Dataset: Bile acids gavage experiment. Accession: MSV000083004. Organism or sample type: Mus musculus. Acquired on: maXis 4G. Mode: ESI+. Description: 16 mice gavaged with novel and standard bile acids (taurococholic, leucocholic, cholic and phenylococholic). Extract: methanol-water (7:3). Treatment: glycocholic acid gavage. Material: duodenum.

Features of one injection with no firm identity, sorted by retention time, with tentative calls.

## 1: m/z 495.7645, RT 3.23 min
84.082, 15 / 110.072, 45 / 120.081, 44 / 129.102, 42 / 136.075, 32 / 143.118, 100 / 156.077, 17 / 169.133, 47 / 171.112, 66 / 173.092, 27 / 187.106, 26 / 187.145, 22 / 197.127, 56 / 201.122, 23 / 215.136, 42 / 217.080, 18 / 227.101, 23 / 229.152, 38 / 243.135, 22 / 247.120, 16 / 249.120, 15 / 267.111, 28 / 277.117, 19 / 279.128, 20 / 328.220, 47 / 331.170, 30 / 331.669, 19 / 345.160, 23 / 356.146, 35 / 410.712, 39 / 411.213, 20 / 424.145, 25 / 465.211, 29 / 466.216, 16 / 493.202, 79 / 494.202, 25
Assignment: Low-mass fragments fit 173.092 C7H13N2O3+, 169.133 C9H17N2O+, 156.077 C6H10N3O2+, 143.118 C7H15N2O+. No formula scored well. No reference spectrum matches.

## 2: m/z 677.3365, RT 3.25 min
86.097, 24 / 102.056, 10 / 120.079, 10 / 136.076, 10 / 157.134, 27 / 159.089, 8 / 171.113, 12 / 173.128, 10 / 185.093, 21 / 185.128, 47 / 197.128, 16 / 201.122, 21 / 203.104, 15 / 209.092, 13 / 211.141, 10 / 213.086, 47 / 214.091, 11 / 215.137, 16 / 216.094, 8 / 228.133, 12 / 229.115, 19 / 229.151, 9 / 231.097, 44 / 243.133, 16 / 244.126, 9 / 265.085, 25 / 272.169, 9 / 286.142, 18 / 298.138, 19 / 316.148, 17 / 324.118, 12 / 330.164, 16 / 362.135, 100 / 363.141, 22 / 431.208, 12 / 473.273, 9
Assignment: Low-mass fragments fit 173.128 C8H17N2O2+, 157.134 C8H17N2O+, 136.076 C8H10NO+. No formula scored well. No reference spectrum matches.

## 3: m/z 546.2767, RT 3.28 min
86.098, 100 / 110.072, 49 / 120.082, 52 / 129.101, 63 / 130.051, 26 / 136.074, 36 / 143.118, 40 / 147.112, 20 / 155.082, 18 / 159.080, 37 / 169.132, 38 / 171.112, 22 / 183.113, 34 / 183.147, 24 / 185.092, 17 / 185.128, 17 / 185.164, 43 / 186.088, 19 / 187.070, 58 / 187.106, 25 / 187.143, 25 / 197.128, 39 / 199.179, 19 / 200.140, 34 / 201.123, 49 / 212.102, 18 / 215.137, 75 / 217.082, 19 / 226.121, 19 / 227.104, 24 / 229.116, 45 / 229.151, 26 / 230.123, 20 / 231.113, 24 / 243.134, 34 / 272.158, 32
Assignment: Low-mass fragments fit 143.118 C7H15N2O+. No formula scored well. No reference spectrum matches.

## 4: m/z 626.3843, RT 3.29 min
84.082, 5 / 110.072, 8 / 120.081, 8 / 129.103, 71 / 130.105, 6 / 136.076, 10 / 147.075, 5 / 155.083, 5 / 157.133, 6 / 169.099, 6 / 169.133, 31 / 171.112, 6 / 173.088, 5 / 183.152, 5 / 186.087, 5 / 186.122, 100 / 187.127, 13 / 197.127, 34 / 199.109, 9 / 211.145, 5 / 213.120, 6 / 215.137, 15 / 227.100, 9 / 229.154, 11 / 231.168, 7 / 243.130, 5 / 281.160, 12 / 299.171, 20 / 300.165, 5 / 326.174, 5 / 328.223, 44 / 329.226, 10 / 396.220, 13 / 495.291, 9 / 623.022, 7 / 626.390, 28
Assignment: Ion C29H52N7O8+, likely [M+H]+ of C29H51N7O8; structure open.
Assigned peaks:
  110.072: C5H8N3+
  120.081: C8H10N+
  129.103: C6H13N2O+
  136.076: C8H10NO+
  157.133: C8H17N2O+
  169.133: C9H17N2O+
  171.112: C8H15N2O2+
  186.087: C7H12N3O3+
  197.127: C8H15N5O+•
  211.145: C11H19N2O2+
  213.120: C5H17N4O5+
  229.154: C11H21N2O3+
  243.130: C6H19N4O6+
  299.171: C13H23N4O4+
  300.165: C11H26NO8+
  326.174: C20H24NO3+
  396.220: C13H30N7O7+
  495.291: C23H39N6O6+
  626.390: precursor

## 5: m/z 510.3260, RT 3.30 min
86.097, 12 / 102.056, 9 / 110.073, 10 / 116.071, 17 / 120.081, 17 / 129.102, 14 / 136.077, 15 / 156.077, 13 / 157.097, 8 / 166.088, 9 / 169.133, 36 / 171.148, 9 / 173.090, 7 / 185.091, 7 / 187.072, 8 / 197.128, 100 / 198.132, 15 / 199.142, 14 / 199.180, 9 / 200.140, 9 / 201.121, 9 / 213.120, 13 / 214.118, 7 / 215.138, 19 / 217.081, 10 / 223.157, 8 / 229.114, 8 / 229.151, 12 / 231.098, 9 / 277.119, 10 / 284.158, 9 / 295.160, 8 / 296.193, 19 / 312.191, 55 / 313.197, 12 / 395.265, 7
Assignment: Tentatively CC(C)C(N)C(=O)NC(C(=O)N1CCCC1C(=O)NC(C(=O)N1CCCC1C(=O)O)C(C)C)C(C)C or a related isomer (C25H43N5O6, [M+H]+). Likely class: Polypeptides.
Ranked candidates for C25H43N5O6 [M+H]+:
  CC(C)C(N)C(=O)NC(C(=O)N1CCCC1C(=O)NC(C(=O)N1CCCC1C(=O)O)C(C)C)C(C)C, p=0.41
  CC(C)C(N)C(=O)NC(C(=O)NC(C(=O)N1CCCC1C(=O)N1CCCC1C(=O)O)C(C)C)C(C)C, p=0.07
  CC(C)C(NC(=O)C1CCCN1)C(=O)NC(C(=O)NC(C(=O)N1CCCC1C(=O)O)C(C)C)C(C)C (in silico), p=0.03
  not listed, p=0.49
Assigned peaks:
  86.097: C5H12N+
  116.071: C5H10NO2+
  120.081: C8H10N+
  129.102: C6H13N2O+
  156.077: C6H10N3O2+
  157.097: C7H13N2O2+
  169.133: C9H17N2O+
  197.128: C10H17N2O2+
  199.180: C11H23N2O+
  214.118: C9H16N3O3+
  215.138: C10H19N2O3+
  217.081: C8H13N2O5+
  229.114: C5H17N4O6+
  231.098: C9H15N2O5+
  277.119: C14H17N2O4+
  295.160: C10H23N4O6+
  296.193: C10H26N5O5+
  312.191: C15H26N3O4+
  395.265: C20H35N4O4+

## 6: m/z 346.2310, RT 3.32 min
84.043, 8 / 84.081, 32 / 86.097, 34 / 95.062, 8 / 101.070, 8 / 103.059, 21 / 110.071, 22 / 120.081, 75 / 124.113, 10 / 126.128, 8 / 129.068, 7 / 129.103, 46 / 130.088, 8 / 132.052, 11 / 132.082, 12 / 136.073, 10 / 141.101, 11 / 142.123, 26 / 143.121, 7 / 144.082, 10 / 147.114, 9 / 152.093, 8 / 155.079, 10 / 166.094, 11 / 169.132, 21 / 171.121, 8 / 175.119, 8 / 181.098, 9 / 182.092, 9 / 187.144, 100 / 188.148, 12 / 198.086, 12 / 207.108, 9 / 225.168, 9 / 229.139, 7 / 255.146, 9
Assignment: Low-mass fragments fit 152.093 C6H10N5+, 142.123 C8H16NO+, 126.128 C8H16N+, 124.113 C8H14N+, 120.081 C8H10N+, 110.071 C5H8N3+, 101.070 C4H9N2O+, 84.081 C5H10N+. No formula scored well. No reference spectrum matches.

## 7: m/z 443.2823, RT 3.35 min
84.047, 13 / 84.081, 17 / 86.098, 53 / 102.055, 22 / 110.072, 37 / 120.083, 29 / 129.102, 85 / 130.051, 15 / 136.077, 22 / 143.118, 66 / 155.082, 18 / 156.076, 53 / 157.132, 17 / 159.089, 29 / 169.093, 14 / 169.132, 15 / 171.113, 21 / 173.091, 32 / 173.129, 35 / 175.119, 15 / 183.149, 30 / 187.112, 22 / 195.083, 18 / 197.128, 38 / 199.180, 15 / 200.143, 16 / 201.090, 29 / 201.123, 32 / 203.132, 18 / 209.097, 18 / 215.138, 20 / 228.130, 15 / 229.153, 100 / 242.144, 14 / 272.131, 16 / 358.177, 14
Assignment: Low-mass fragments fit 171.113 C8H15N2O2+, 156.076 C6H10N3O2+, 143.118 C7H15N2O+, 102.055 C4H8NO2+, 84.081 C5H10N+. No formula scored well. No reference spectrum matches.

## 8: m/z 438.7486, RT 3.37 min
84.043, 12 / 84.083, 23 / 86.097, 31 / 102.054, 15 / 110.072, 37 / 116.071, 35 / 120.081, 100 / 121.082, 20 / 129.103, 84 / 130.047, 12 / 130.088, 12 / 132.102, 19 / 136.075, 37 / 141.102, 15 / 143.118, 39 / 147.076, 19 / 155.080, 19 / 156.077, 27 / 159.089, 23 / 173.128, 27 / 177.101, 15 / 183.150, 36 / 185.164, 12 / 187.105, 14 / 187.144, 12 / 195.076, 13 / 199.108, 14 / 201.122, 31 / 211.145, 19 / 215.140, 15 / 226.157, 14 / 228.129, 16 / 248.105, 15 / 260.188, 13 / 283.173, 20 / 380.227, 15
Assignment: Low-mass fragments fit 147.076 C5H11N2O3+, 143.118 C7H15N2O+, 136.075 C8H10NO+, 132.102 C6H14NO2+, 129.103 C6H13N2O+, 120.081 C8H10N+, 116.071 C5H10NO2+, 86.097 C5H12N+. No formula scored well. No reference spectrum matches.
